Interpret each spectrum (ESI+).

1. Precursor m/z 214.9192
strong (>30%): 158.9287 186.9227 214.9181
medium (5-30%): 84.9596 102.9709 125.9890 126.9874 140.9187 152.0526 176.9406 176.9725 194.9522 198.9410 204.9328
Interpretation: Reads as inorganic or metal-containing ion. Confidence 0.80. Elutes at 13 s.

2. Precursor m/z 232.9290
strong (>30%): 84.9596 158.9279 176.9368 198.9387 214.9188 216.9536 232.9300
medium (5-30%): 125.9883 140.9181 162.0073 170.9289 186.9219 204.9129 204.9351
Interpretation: Reads as inorganic or metal-containing ion. Confidence 0.80. Elutes at 13 s.

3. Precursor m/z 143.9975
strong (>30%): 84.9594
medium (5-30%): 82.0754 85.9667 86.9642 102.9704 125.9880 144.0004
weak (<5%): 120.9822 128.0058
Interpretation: Reads as inorganic or metal-containing ion. Confidence 0.80. Elutes at 13 s.

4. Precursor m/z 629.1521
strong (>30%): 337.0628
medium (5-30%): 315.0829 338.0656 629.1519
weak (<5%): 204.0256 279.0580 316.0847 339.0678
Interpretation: Formula candidates: C30H29O15+ (100% of fragment height). Elutes at 17 s.

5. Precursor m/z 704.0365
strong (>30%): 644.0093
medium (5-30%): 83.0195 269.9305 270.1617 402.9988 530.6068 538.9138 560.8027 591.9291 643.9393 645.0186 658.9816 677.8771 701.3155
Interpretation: Mass differences fit C2H4O2 to 644.0093. Formula candidates: C18H21F3N3O21S+ (56% of fragment height). Top candidate: [M+H]+ of C18H20F3N3O21S. If C18H21F3N3O21S+: peaks explained: 658.9816 C16H14F3N2O21S+, 644.0093 C16H17F3N3O19S+, 591.9291 C12H9F3NO21S+, 269.9305 C3N3O10S+. Elutes at 41 s.

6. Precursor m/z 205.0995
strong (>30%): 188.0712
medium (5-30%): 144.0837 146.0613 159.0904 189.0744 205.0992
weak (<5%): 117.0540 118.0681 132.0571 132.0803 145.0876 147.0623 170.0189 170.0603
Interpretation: Likely Tryptophan, NC(Cc1c[nH]c2ccccc12)C(=O)O (C11H12N2O2, [M+H]+). Class: Indoles and derivatives. Confidence 0.83. Elutes at 75 s.
Assigned peaks: 146.0613 C9H8NO+; 159.0904 C10H11N2+ tryptophan immonium; 188.0712 C11H10NO2+; 205.0992 C11H13N2O2+ (precursor)
Structure candidates for C11H12N2O2 [M+H]+, most likely first: Tryptophan, NC(Cc1c[nH]c2ccccc12)C(=O)O 83%; not listed 17%

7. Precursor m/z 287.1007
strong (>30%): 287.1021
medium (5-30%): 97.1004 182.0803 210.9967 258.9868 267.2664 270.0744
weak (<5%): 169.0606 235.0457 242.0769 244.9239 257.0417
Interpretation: Best structure, with high confidence: Phenylacetylglutamine, NC(=O)CCC(NC(=O)Cc1ccccc1)C(=O)O (C13H16N2O4, [M+Na]+). Class: Carboxylic acids and derivatives. This scan alone may not settle the call. Confidence 0.91. Elutes at 133 s.
Assigned peaks: 97.1004 C7H13+; 242.0769 C12H13NNaO3+; 270.0744 C13H13NNaO4+; 287.1021 C13H16N2NaO4+ (precursor)
Structure candidates for C13H16N2O4 [M+Na]+, most likely first: Phenylacetylglutamine, NC(=O)CCC(NC(=O)Cc1ccccc1)C(=O)O 91%; not listed 9%

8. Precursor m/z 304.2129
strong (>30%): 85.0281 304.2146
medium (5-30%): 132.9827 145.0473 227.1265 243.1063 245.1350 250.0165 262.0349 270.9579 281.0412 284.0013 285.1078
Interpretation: Composition C15H30NO5+; not identified further. This scan alone may not settle the call. Elutes at 158 s.

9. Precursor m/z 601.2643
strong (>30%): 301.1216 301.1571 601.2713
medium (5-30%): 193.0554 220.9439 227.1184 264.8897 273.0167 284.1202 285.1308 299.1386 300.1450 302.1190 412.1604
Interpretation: Likely formula C33H36N4O7 ([M+H]+, ion C33H37N4O7+). Class: Tetrapyrroles and derivatives. This scan alone may not settle the call. Confidence 0.86. Elutes at 172 s.
Assigned peaks: 193.0554 C4H9N4O5+; 227.1184 C14H15N2O+; 284.1202 C19H14N3+; 300.1450 C14H22NO6+; 302.1190 C20H16NO2+; 601.2713 C33H37N4O7+ (precursor)

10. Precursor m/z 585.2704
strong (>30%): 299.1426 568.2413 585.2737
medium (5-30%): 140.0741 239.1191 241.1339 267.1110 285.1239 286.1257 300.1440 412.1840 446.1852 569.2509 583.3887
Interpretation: Ion formula probably C33H37N4O6+. Class: Tetrapyrroles and derivatives. Confidence 0.55. Elutes at 175 s.
Assigned peaks: 239.1191 C15H15N2O+; 241.1339 C15H17N2O+; 285.1239 C16H17N2O3+; 412.1840 C22H26N3O5+; 568.2413 C33H34N3O6+; 585.2737 C33H37N4O6+ (precursor)
Structure candidates for C33H36N4O6 [M+H]+, most likely first: C=CC1=C(C)C(=O)NC1=Cc1[nH]c(Cc2[nH]c(C=C3NC(=O)C(C)=C3C=C)c(C)c2CCC(=O)O)c(CCC(=O)O)c1C 14%; C=Cc1c(Cc2[nH]c(C=C3NC(=O)C(C)=C3CCC(=O)O)c(C)c2C=C)[nH]c(C=C2NC(=O)C(C)=C2CCC(=O)O)c1C 3%; C=Cc1c(Cc2[nH]c(C=C3NC(=O)C(CCC(=O)O)=C3C)c(C)c2C=C)[nH]c(C=C2NC(=O)C(CCC(=O)O)=C2C)c1C 3%; not listed 80%

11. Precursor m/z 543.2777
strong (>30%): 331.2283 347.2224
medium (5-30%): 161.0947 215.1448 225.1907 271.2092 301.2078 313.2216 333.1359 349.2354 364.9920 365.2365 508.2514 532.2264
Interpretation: Likely formula C27H42O11 ([M+H]+, ion C27H43O11+). This scan alone may not settle the call. Confidence 0.81. Elutes at 180 s.
Assigned peaks: 161.0947 C11H13O+; 215.1448 C15H19O+; 331.2283 C21H31O3+; 333.1359 C11H25O11+; 347.2224 C21H31O4+; 349.2354 C21H33O4+; 365.2365 C21H33O5+
Structure candidates for C27H42O11 [M+H]+, most likely first: CC12CCC(OC3OC(C(=O)O)C(O)C(O)C3O)CC1CCC1C2C(=O)CC2(C)C1CCC2(O)C(O)CO 12%; Cortolone-3-glucuronide, CC12CC(OC3OC(C(=O)O)C(O)C(O)C3O)CCC1CCC1C2C(=O)CC2(C)C1CCC2(O)C(O)CO 8%; CC12CCC(O)CC1CCC1C2C(O)CC2(C)C1CCC2(O)C(=O)COC1OC(C(=O)O)C(O)C(O)C1O 4%; not listed 76%

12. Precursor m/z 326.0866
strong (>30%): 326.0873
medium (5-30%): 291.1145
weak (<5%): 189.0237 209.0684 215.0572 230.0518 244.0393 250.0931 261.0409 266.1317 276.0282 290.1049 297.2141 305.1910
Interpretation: [M+H]+ of C18H13ClFN3; best candidate, uncertain: Midazolam, Cc1ncc2n1-c1ccc(Cl)cc1C(c1ccccc1F)=NC2. Elutes at 183 s.

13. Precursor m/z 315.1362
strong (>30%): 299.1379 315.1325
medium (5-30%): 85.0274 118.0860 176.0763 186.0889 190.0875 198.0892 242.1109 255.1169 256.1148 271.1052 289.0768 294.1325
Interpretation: Ion formula probably C17H19N2O4+. This scan alone may not settle the call. Elutes at 204 s.

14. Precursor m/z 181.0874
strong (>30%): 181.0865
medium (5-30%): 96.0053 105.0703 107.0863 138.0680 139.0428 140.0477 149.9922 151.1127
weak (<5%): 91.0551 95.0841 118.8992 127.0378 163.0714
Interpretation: Likely formula C10H12O3 ([M+H]+, ion C10H13O3+). This scan alone may not settle the call. Confidence 0.77. Elutes at 206 s.
Assigned peaks: 91.0551 C7H7+; 95.0841 C7H11+; 105.0703 C8H9+; 107.0863 C8H11+; 127.0378 C6H7O3+; 181.0865 C10H13O3+ (precursor)

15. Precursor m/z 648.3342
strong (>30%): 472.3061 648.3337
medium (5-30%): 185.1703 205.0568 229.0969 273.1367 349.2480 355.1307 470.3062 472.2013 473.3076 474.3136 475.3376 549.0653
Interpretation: Ion formula probably C32H51NNaO11+. This scan alone may not settle the call. Confidence 0.76. Elutes at 208 s.
Assigned peaks: 349.2480 C23H34NaO+; 474.3136 C26H45NNaO5+; 648.3337 C32H51NNaO11+ (precursor)

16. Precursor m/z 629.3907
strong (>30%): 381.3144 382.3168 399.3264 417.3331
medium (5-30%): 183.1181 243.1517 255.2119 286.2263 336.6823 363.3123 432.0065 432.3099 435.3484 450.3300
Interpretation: Ion formula probably C33H57O11+. Confidence 0.55. Elutes at 210 s.
Assigned peaks: 183.1181 C14H15+; 255.2119 C19H27+; 363.3123 C20H43O5+; 399.3264 C27H43O2+; 417.3331 C27H45O3+; 435.3484 C27H47O4+
Structure candidates for C33H56O11 [M+H]+, most likely first: CC(CC(CC(C)(C)O)OC1OC(C(=O)O)C(O)C(O)C1O)C1CCC2C3C(O)CC4CC(O)CCC4(C)C3CC(O)C12C 14%; not listed 86%

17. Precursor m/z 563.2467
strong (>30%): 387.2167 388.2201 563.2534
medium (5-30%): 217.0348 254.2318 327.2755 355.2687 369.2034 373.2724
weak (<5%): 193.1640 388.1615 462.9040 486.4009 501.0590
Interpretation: Ion formula probably C27H40NaO11+. Confidence 0.84. Elutes at 210 s.
Assigned peaks: 217.0348 C8H9O7+

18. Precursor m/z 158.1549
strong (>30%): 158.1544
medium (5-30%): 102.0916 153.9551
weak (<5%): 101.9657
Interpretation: Likely formula C9H19NO ([M+H]+, ion C9H20NO+). Confidence 0.88. Elutes at 217 s.
Assigned peaks: 102.0916 C5H12NO+; 158.1544 C9H20NO+ (precursor)

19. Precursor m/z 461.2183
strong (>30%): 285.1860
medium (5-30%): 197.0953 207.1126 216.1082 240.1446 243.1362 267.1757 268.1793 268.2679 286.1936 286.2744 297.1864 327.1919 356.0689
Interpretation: Ion formula probably C25H33O8+. Confidence 0.55. Elutes at 217 s.
Assigned peaks: 197.0953 C14H13O+; 243.1362 C16H19O2+; 267.1757 C19H23O+; 285.1860 C19H25O2+; 297.1864 C20H25O2+; 327.1919 C21H27O3+

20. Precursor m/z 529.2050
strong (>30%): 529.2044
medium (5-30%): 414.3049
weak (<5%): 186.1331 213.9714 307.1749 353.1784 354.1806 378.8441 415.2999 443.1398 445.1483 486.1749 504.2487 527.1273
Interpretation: Ion formula probably C26H34NaO10+. Elutes at 218 s.

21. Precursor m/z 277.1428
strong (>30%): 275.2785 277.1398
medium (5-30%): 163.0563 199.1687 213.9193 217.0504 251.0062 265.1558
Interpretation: Composition C14H22NaO4+; not identified further. This ion alone may not settle the call. Some main peaks are unassigned, so the spectrum may be mixed. Elutes at 220 s.

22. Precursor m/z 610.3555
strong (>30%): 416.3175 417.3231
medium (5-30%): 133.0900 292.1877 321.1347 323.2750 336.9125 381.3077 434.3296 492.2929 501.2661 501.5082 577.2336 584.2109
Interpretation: Likely formula C32H51NO10 ([M+H]+, ion C32H52NO10+). This scan alone may not settle the call. Confidence 0.74. Elutes at 220 s.
Assigned peaks: 321.1347 C17H21O6+; 323.2750 C24H35+; 416.3175 C26H42NO3+; 434.3296 C26H44NO4+; 492.2929 C27H42NO7+; 501.2661 C25H41O10+
Structure candidates for C32H51NO10 [M+H]+, most likely first: CC(CCC(=O)NCC(=O)O)C1CCC2C3CCC4CC(OC5OC(C(=O)O)C(O)C(O)C5O)CCC4(C)C3CCC12C 35%; not listed 65%

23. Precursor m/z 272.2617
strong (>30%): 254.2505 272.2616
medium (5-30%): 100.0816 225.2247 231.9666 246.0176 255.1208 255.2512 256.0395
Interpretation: Composition C16H34NO2+; not identified further. This scan alone may not settle the call. Confidence 0.95. Elutes at 225 s.
Assigned peaks: 254.2505 C16H32NO+; 272.2616 C16H34NO2+ (precursor)
Structure candidates for C16H33NO2 [M+H]+, most likely first: 3-dehydrohexadecasphinganine, CCCCCCCCCCCCCC(=O)C(N)CO 14%; not listed 86%

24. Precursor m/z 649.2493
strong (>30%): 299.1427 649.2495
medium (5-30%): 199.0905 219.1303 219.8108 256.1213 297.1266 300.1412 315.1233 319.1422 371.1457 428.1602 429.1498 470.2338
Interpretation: No confident match or formula. Elutes at 226 s.

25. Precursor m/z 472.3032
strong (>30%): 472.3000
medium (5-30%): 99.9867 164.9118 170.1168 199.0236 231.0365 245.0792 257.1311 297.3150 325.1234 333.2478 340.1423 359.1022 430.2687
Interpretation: Composition C26H43NNaO5+; not identified further. Class: Steroids and steroid derivatives. This ion alone may not settle the call. Confidence 0.97. Elutes at 228 s.
Assigned peaks: 297.3150 C20H41O+; 472.3000 C26H43NNaO5+ (precursor)

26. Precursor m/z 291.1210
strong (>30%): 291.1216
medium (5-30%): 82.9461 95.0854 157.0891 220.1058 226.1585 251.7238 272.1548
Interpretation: Composition C14H20NaO5+; not identified further. This ion alone may not settle the call. Elutes at 230 s.

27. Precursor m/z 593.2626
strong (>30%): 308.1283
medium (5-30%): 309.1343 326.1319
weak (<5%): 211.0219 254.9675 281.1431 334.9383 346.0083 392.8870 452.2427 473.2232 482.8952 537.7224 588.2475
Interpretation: Ion formula probably C36H37N2O6+. This scan alone may not settle the call. Confidence 0.76. Elutes at 236 s.
Assigned peaks: 308.1283 C19H18NO3+

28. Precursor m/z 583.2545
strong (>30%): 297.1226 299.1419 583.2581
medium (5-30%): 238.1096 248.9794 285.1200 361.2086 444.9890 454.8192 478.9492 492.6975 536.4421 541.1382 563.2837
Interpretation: Ion formula probably C33H35N4O6+. Elutes at 255 s.

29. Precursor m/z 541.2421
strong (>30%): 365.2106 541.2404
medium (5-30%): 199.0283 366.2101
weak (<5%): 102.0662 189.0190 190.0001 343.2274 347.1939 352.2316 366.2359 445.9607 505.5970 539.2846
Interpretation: Ion formula probably C28H38NaO9+. Confidence 0.55. Elutes at 260 s.

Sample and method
Species: Homo sapiens
Acquired on: maXis
Preparation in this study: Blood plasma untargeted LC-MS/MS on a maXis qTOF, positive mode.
Clinical group: before antibiotics
Material: blood plasma
Time: 030 min after dosing
Treatment: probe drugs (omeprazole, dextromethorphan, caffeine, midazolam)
Method: LC-MS/MS positive mode maXis
Dataset: INN - Drug Metabolism Blood
Keywords: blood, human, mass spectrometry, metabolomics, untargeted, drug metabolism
